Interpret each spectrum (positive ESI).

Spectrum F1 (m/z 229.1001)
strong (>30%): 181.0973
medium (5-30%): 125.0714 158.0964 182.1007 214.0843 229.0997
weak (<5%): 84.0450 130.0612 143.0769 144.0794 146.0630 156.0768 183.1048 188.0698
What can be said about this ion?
Tentatively cyclo(methionylpropyl), CSCCC1NC(=O)C2CCCN2C1=O or a related isomer (C10H16N2O2S, [M+H]+). Likely class: Carboxylic acids and derivatives. RT = 2.2 min.
Peak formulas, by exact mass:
m/z 125.0714 C6H9N2O+
m/z 181.0973 C9H13N2O2+ loss of CH4S
m/z 229.0997 C10H17N2O2S+ (precursor)
Candidates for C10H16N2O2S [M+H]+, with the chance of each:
0.62 cyclo(methionylpropyl), CSCCC1NC(=O)C2CCCN2C1=O
0.38 not listed

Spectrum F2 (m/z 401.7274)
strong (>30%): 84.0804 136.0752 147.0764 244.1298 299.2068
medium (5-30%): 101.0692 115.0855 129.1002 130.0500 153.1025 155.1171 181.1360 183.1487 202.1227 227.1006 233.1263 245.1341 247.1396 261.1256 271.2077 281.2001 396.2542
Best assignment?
Small ions: 153.1025 C8H13N2O+, 130.0500 C5H8NO3+, 115.0855 C5H11N2O+, 84.0804 C5H10N+. RT = 2.2 min

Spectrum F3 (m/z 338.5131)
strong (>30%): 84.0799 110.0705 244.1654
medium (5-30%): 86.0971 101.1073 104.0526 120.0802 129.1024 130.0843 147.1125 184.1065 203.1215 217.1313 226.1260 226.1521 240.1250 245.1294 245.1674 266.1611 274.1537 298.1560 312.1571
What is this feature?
Small ions: 129.1024 C6H13N2O+, 120.0802 C8H10N+, 101.1073 C5H13N2+, 86.0971 C5H12N+, 84.0799 C5H10N+. RT = 2.2 min

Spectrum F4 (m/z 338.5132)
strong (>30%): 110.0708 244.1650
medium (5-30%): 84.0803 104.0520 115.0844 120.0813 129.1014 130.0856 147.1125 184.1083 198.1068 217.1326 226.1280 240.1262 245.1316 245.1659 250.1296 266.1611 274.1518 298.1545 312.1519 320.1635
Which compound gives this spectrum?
Small ions: 120.0813 C8H10N+, 84.0803 C5H10N+. RT = 2.2 min

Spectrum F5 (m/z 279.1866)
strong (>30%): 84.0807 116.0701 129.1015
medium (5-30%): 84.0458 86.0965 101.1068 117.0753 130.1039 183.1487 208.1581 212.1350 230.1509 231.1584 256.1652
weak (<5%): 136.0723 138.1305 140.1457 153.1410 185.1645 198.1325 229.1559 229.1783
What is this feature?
Ion formula probably C19H23N2+. This scan alone may not settle the call. Much of the strong signal is not assigned to this ion. RT = 2.2 min

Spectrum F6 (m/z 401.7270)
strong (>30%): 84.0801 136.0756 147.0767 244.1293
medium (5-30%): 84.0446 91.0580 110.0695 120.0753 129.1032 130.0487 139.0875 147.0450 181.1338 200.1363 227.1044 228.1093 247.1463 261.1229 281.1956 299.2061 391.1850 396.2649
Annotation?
Small ions: 84.0801 C5H10N+, 84.0446 C4H6NO+. RT = 2.2 min

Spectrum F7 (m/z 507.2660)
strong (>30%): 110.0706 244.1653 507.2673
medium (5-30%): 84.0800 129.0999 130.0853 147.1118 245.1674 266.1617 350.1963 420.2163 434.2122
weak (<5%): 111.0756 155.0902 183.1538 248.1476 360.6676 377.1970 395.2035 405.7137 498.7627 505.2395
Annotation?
Small ions: 147.1118 C6H15N2O2+, 84.0800 C5H10N+. RT = 2.2 min

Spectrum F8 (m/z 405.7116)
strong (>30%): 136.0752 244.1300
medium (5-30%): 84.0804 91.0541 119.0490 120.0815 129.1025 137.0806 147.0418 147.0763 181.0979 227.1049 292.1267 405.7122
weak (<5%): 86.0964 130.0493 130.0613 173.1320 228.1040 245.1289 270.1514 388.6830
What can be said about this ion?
Small ions: 129.1025 C6H13N2O+, 120.0815 C8H10N+, 91.0541 C7H7+, 84.0804 C5H10N+. RT = 2.2 min

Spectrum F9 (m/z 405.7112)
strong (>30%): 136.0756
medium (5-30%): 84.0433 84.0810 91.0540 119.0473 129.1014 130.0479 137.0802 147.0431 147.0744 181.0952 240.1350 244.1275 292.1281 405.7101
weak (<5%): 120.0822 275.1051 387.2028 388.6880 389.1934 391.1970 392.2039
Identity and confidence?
Small ions: 91.0540 C7H7+, 84.0810 C5H10N+. RT = 2.2 min

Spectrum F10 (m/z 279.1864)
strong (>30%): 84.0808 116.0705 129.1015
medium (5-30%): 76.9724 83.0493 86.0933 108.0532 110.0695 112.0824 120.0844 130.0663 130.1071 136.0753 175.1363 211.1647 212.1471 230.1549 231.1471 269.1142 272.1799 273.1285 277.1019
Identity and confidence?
Ion formula probably C19H23N2+. This scan alone may not settle the call. Much of the strong signal is not assigned to this ion. RT = 2.2 min

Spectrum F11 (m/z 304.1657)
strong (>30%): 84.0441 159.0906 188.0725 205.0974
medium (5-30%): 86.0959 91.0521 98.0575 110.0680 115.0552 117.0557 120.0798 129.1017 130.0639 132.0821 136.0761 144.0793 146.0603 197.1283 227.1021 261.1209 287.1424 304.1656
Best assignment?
Likely Val-trp, CC(C)C(N)C(=O)NC(Cc1c[nH]c2ccccc12)C(=O)O or a close isomer (C16H21N3O3, [M+H]+). Likely class: Carboxylic acids and derivatives. RT = 2.2 min.
Peak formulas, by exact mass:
m/z 84.0441 C4H6NO+
m/z 86.0959 C5H12N+
m/z 120.0798 C8H10N+
m/z 129.1017 C6H13N2O+
m/z 130.0639 C9H8N+
m/z 136.0761 C8H10NO+
m/z 144.0793 C10H10N+
m/z 146.0603 C9H8NO+
m/z 159.0906 C10H11N2+
m/z 197.1283 C10H17N2O2+
m/z 205.0974 C11H13N2O2+ loss of C5H9NO
m/z 261.1209 C14H17N2O3+ loss of C2H5N
m/z 304.1656 C16H22N3O3+ (precursor)
Candidates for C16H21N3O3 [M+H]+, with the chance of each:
0.32 Val-trp, CC(C)C(N)C(=O)NC(Cc1c[nH]c2ccccc12)C(=O)O
0.12 2-(2-aminopentanoylamino)-3-(1H-indol-3-yl)propanoic acid, CCCC(N)C(=O)NC(Cc1c[nH]c2ccccc12)C(=O)O
0.07 tryptophylvaline, CC(C)C(NC(=O)C(N)Cc1c[nH]c2ccccc12)C(=O)O
0.03 CC(N)C(C)C(=O)NC(Cc1c[nH]c2ccccc12)C(=O)O (in silico)
0.03 NCCCCC(=O)NC(Cc1c[nH]c2ccccc12)C(=O)O (in silico)
0.43 not listed

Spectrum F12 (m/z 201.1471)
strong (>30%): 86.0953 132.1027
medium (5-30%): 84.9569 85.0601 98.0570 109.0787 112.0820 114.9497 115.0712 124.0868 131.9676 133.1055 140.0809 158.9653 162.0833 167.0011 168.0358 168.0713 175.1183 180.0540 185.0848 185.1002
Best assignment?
Small ions: 132.1027 C6H14NO2+. RT = 2.3 min

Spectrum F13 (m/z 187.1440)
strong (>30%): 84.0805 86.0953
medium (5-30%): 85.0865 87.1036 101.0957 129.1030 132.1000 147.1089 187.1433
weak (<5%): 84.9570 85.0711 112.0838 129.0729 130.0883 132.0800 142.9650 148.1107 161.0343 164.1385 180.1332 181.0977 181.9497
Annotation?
Composition C9H19N2O2+; not identified further. This scan alone may not settle the call. RT = 2.3 min.
Peak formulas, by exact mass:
m/z 84.0805 C5H10N+
m/z 86.0953 C5H12N+
m/z 101.0957 C6H13O+ loss of C3H6N2O
m/z 129.1030 C6H13N2O+ loss of C3H6O
m/z 187.1433 C9H19N2O2+ (precursor)

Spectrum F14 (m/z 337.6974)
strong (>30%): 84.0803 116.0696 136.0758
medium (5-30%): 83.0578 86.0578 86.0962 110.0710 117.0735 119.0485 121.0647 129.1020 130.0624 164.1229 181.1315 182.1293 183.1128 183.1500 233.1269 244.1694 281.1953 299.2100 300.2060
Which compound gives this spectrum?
Small ions: 116.0696 C5H10NO2+, 86.0962 C5H12N+, 84.0803 C5H10N+. RT = 2.3 min

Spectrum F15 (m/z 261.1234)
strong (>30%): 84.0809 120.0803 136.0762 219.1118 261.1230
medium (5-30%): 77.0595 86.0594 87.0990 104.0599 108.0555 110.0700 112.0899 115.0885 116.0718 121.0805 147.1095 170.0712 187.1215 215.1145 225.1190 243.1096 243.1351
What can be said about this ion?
Ion C14H17N2O3+, likely [M+H]+ of C14H16N2O3; structure open. RT = 2.3 min.
Peak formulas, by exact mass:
m/z 77.0595 C3H9O2+
m/z 84.0809 C5H10N+
m/z 86.0594 C4H8NO+
m/z 120.0803 C8H10N+
m/z 136.0762 C8H10NO+
m/z 170.0712 C12H10O+•
m/z 187.1215 C12H15N2+ loss of C2H2O3
m/z 219.1118 C12H15N2O2+ loss of C2H2O
m/z 261.1230 C14H17N2O3+ (precursor)

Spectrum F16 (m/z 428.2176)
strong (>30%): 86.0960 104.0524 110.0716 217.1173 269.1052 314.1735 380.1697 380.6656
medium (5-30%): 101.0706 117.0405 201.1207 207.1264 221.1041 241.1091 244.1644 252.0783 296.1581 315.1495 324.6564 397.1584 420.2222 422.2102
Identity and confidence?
Ranked ion formulas (unconfirmed): C23H30N3O5+, score 0.14. Small ions: 101.0706 C4H9N2O+, 86.0960 C5H12N+. RT = 2.3 min

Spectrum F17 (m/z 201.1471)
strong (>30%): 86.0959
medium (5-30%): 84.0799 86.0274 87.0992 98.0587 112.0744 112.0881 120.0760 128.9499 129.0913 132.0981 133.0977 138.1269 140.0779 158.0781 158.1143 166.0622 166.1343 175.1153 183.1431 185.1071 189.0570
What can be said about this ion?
Small ions: 138.1269 C9H16N+, 129.0913 C7H13O2+. RT = 2.3 min

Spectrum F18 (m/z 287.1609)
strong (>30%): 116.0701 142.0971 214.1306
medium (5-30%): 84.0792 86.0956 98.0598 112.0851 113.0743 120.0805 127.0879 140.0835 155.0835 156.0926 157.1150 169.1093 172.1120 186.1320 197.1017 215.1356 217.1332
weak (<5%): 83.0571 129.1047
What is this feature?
Ion formula probably C13H23N2O5+. This spectrum alone may not be enough to confirm it. RT = 2.4 min.
Peak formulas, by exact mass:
m/z 86.0956 C5H12N+
m/z 98.0598 C5H8NO+
m/z 116.0701 C5H10NO2+
m/z 120.0805 C8H10N+
m/z 156.0926 C12H12+•
m/z 172.1120 C12H14N+

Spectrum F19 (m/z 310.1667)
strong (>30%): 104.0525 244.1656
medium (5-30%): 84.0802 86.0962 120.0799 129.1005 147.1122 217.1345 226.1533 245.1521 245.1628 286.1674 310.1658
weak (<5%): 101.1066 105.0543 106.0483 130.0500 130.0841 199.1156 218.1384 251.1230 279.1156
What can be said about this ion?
Small ions: 120.0799 C8H10N+, 86.0962 C5H12N+, 84.0802 C5H10N+. RT = 2.4 min

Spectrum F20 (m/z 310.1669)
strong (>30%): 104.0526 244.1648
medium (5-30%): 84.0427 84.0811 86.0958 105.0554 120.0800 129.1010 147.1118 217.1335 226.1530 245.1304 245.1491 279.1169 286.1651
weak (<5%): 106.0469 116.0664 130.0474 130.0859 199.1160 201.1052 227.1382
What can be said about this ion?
Small ions: 120.0800 C8H10N+, 86.0958 C5H12N+, 84.0811 C5H10N+. RT = 2.4 min

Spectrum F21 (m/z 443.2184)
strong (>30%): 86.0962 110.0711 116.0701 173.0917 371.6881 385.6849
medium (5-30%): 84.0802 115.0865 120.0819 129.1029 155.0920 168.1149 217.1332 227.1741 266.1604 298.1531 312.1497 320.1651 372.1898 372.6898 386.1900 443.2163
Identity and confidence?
Small ions: 129.1029 C6H13N2O+, 116.0701 C5H10NO2+, 115.0865 C5H11N2O+, 86.0962 C5H12N+, 84.0802 C5H10N+. RT = 2.4 min

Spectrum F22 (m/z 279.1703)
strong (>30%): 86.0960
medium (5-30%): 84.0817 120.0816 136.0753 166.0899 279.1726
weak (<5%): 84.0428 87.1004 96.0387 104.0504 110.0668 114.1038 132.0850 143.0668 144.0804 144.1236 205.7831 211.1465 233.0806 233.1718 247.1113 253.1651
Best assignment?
Tentatively H-Leu-Phe-OH, CC(C)CC(N)C(=O)NC(Cc1ccccc1)C(=O)O or a related isomer (C15H22N2O3, [M+H]+). RT = 2.4 min.
Peak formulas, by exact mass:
m/z 84.0817 C5H10N+
m/z 86.0960 C5H12N+
m/z 104.0504 C7H6N+
m/z 120.0816 C8H10N+
m/z 136.0753 C8H10NO+
m/z 279.1726 C15H23N2O3+ (precursor)
Candidates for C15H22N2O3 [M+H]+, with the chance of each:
0.08 H-Leu-Phe-OH, CC(C)CC(N)C(=O)NC(Cc1ccccc1)C(=O)O
0.07 H-Ile-Phe, CCC(C)C(N)C(=O)NC(Cc1ccccc1)C(=O)O
0.85 not listed

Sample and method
MS platform: maXis
This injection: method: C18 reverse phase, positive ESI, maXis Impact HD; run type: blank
Study: HMP cultures full set
MassIVE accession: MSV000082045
